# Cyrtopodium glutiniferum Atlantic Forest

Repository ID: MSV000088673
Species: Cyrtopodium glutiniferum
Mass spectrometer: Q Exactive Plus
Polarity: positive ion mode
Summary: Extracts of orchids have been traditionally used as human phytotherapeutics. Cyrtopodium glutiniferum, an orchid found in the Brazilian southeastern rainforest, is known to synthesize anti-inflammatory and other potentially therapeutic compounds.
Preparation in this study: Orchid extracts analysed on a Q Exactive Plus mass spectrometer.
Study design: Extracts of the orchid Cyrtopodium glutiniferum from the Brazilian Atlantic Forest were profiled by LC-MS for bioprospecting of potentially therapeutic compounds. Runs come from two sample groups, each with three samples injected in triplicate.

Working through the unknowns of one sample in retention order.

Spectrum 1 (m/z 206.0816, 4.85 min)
- S, >25%: 206.0820 [precursor], 178.0869 [C10H12NO2+ (loss of CO)], 116.0534
- M, 5-25%: 189.1036, 188.0915, 188.0714 [C11H10NO2+ (loss of H2O)], 177.0795 [C10H11NO2+•], 160.0762 [C10H10NO+ (loss of CH2O2)], 150.0921 [C9H12NO+ (loss of C2O2)], 150.0274, 147.0444 [C9H7O2+ (loss of C2H5NO)], 132.0815 [C9H10N+ (loss of C2H2O3)], 126.0555 [C6H8NO2+ (loss of C5H4O)], 119.0496 [C8H7O+ (loss of C3H5NO2)], 110.0604 [C6H8NO+ (loss of C5H4O2)], 108.0453 [C6H6NO+ (loss of C5H6O2)], 105.0704 [C8H9+], 88.0222, 81.0342 [C5H5O+], 80.0502 [C5H6N+], 73.0291 [C3H5O2+], 70.0660 [C4H8N+], 69.0343 [C4H5O+]
- W, <5%: 179.0898, 175.0397 [C10H7O3+ (loss of CH5N)], 123.0446 [C7H7O2+ (loss of C4H5NO)], 109.0290 [C6H5O2+ (loss of C5H7NO)], 100.0764
Call: The ion is C11H12NO3+. Confidence 0.94.

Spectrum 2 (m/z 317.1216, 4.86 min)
- S, >25%: 317.1214 [precursor]
- M, 5-25%: 299.1042, 185.0427 [C6H10NaO5+], 155.0687 [C6H12NaO3+], 107.0499 [C7H7O+]
- W, <5%: 300.1071, 227.0826, 215.0815, 211.0875, 203.0536 [C6H12NaO6+], 197.0716, 193.0980, 159.0929, 137.0710, 137.0604 [C8H9O2+], 123.1265, 121.0653 [C8H9O+], 89.9282, 87.9202, 87.0445 [C4H7O2+], 85.0291 [C4H5O2+], 70.0658
Call: Ion formula probably C12H22NaO8+. Confidence 0.81.

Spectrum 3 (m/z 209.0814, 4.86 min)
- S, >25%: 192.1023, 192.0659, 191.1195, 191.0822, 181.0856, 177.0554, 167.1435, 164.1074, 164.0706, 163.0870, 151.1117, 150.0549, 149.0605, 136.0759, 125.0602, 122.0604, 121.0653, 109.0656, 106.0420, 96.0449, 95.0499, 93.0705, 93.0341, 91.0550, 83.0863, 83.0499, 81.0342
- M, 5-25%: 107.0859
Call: The ion is C11H13O4+.

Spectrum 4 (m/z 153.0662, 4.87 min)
- S, >25%: 136.0762, 135.0920, 126.0555 [C6H8NO2+ (loss of HCN)], 125.0715 [C6H9N2O+ (loss of CO)], 108.0451 [C6H6NO+ (loss of CH3NO)]
- M, 5-25%: 153.0652 [precursor], 140.0347, 136.0402 [C7H6NO2+ (loss of NH3)], 135.0559 [C7H7N2O+ (loss of H2O)], 108.0815, 107.0610 [C6H7N2+ (loss of CH2O2)], 107.0499, 98.0608 [C5H8NO+ (loss of C2HNO)], 93.0706, 80.0503 [C5H6N+ (loss of C2H3NO2)]
- W, <5%: 135.0447, 123.0922, 112.0762, 111.0448, 109.0483, 109.0290 [C6H5O2+ (loss of CH4N2)], 107.0860, 95.0499 [C6H7O+ (loss of CH2N2O)], 81.0707, 81.0344, 79.0550, 67.0550, 58.0662
Call: The ion is C7H9N2O2+. Confidence 0.99.

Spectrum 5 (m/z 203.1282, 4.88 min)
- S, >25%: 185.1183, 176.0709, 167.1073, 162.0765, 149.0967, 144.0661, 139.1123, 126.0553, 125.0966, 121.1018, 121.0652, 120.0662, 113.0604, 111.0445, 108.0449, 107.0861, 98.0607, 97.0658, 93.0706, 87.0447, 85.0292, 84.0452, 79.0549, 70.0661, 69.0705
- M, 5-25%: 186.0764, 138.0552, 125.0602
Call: Mass differences fit H2O to 185.1183, 2 H2O to 167.1073, 3 H2O to 149.0967, CH2O2 + H2O to 139.1123. By mass alone: 144.0661 C6H10NO3+, 139.1123 C9H15O+, 125.0966 C8H13O+, 113.0604 C6H9O2+, 97.0658 C6H9O+, 87.0447 C4H7O2+, 85.0292 C4H5O2+, 69.0705 C5H9+.

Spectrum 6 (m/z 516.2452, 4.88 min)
- S, >25%: 209.0813 [C11H13O4+], 183.0658 [C9H11O4+], 155.0706 [C8H11O3+], 123.0446 [C7H7O2+]
- M, 5-25%: 243.0872 [C11H15O6+], 210.0849, 193.0870 [C11H13O3+], 184.0686, 140.0472, 95.0498 [C6H7O+], 70.0658
- W, <5%: 244.0922, 195.0659 [C10H11O4+], 181.0858, 177.0544, 109.1177
Call: Ion formula probably C24H38NO11+. Confidence 0.51.

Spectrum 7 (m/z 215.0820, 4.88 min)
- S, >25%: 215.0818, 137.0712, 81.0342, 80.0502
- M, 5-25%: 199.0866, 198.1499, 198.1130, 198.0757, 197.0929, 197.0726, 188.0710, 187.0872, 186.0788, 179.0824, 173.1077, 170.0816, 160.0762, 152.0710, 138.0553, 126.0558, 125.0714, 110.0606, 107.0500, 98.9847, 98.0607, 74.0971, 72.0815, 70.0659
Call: The ion is C12H11N2O2+.

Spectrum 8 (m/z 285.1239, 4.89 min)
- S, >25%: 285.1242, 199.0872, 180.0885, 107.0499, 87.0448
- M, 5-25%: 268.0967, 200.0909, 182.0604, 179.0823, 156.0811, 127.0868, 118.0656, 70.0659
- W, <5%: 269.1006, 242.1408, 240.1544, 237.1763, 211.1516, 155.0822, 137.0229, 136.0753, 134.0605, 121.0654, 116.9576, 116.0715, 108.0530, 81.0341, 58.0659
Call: Mass differences fit C5H7NO3 to 156.0811. By mass alone: 127.0868 C6H11N2O+, 121.0654 C8H9O+, 118.0656 C8H8N+, 107.0499 C7H7O+, 87.0448 C4H7O2+, 70.0659 C4H8N+, 58.0659 C3H8N+.

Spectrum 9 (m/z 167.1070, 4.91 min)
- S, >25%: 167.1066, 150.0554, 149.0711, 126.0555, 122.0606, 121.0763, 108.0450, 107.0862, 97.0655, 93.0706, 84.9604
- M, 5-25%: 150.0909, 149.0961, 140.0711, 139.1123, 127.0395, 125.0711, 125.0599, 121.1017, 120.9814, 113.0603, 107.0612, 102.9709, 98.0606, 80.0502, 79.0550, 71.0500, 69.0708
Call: C10H15O2+; most likely C10H14O2 as [M+H]+. No structure assigned. Some main peaks are unassigned, so the spectrum may be mixed.

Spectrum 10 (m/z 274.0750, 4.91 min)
- S, >25%: 274.0748 [precursor], 257.0707, 256.0646 [C11H14NO4S+ (loss of H2O)], 212.0745 [C10H14NO2S+ (loss of CH2O3)], 210.0589 [C10H12NO2S+ (loss of CH2O2 + H2O)], 151.0395 [C8H7O3+], 150.0376 [C8H8NS+], 133.0652 [C9H9O+], 107.0499 [C7H7O+]
- M, 5-25%: 257.0957, 256.0963, 225.1004, 215.0385 [C9H11O4S+ (loss of C2H5NO)], 212.1189, 211.0632, 180.1021 [C10H14NO2+ (loss of CH2O3S)], 179.0711 [C10H11O3+ (loss of CH5NO2S)], 166.0877 [C9H12NO2+], 138.0925 [C8H12NO+], 137.0601 [C8H9O2+], 130.0652 [C9H8N+], 123.0448 [C7H7O2+], 108.0450 [C6H6NO+], 106.0657 [C7H8N+], 99.0558, 91.0549 [C7H7+], 79.0553 [C6H7+], 72.0817 [C4H10N+]
Call: Ion formula probably C11H16NO5S+. Confidence 0.65.

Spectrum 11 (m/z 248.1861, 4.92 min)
- S, >25%: 202.1079, 86.0972 [C5H12N+]
- M, 5-25%: 203.1111, 156.1023, 134.0450 [C4H8NO4+], 132.1024 [C6H14NO2+], 89.0240 [C3H5O3+], 88.0398 [C3H6NO2+], 87.1005, 84.0816 [C5H10N+], 71.0136 [C3H3O2+], 70.0660 [C4H8N+], 69.0707 [C5H9+]
- W, <5%: 232.0972, 231.1465, 231.0767, 230.1336, 189.0663, 161.0711, 137.0600, 121.0650, 116.0347, 113.0713, 107.0498, 97.0765, 74.0607 [C3H8NO+]
Call: Ion formula probably C12H26NO4+. Confidence 0.79.

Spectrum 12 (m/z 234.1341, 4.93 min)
- S, >25%: 104.0713 [C4H10NO2+]
- M, 5-25%: 234.1336 [precursor], 217.0977, 216.1248 [C10H18NO4+ (loss of H2O)], 216.0663, 202.1077 [C9H16NO4+ (loss of CH4O)], 188.0713, 184.0973 [C9H14NO3+ (loss of CH6O2)], 179.1069, 175.0867, 138.0552 [C7H8NO2+ (loss of C3H12O3)], 130.0500 [C5H8NO3+], 124.0758 [C7H10NO+], 116.0344 [C4H6NO3+], 90.0556 [C3H8NO2+], 88.0399 [C3H6NO2+], 87.0446 [C4H7O2+], 85.0655 [C5H9O+], 81.0342 [C5H5O+], 73.0292 [C3H5O2+], 72.0452 [C3H6NO+], 57.0708 [C4H9+]
- W, <5%: 217.1245, 199.0868, 175.1124, 160.0759, 107.0495 [C7H7O+], 103.0759 [C5H11O2+]
Call: Tentatively Methyl pantothenate, COC(=O)CCNC(=O)C(O)C(C)(C)CO (C10H19NO5, [M+H]+). Confidence 0.60.
Chance of each structure for C10H19NO5 [M+H]+: Methyl pantothenate, COC(=O)CCNC(=O)C(O)C(C)(C)CO (60%) | other (40%)

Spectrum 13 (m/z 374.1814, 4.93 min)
- S, >25%: 213.0747, 168.0662 [C8H10NO3+], 138.0554 [C7H8NO2+], 126.0556 [C6H8NO2+], 84.0452 [C4H6NO+]
- M, 5-25%: 374.1799 [precursor], 190.1080 [C8H16NO4+], 186.0763 [C8H12NO4+], 144.1021 [C7H14NO2+], 144.0662 [C6H10NO3+], 107.0497 [C7H7O+], 98.9848, 98.0601 [C5H8NO+], 96.0452 [C5H6NO+], 86.0970 [C5H12N+], 81.0341 [C5H5O+], 72.0814 [C4H10N+]
- W, <5%: 356.3381, 279.1334, 165.8421, 152.0692, 109.0291 [C6H5O2+], 84.0811 [C5H10N+], 69.0340, 68.0834
Call: Ion formula probably C17H28NO8+. Confidence 0.58.

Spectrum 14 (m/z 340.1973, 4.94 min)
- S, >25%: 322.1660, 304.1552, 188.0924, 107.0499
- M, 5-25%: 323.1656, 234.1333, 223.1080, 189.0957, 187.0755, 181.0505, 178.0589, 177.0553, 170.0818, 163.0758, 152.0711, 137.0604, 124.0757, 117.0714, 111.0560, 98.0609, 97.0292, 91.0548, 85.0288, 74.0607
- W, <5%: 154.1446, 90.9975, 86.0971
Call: By mass alone: 137.0604 C8H9O2+, 111.0560 C5H7N2O+, 107.0499 C7H7O+, 98.0609 C5H8NO+, 97.0292 C5H5O2+, 91.0548 C7H7+, 85.0288 C4H5O2+, 74.0607 C3H8NO+.

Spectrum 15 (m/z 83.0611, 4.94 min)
- S, >25%: 83.0611 [precursor], 56.0504 [C3H6N+ (loss of HCN)]
- M, 5-25%: 55.0552
- W, <5%: 67.0551, 53.0030
Call: Ion formula probably C4H7N2+. Confidence 0.83.
Chance of each structure for C4H6N2 [M+H]+: Fomepizole, Cc1cn[nH]c1 (9%) | 4-methylimidazole, Cc1cnc[nH]1 (7%) | 1-Methylimidazole, Cn1ccnc1 (5%) | 2-Methylimidazole, Cc1ncc[nH]1 (4%) | other (75%)
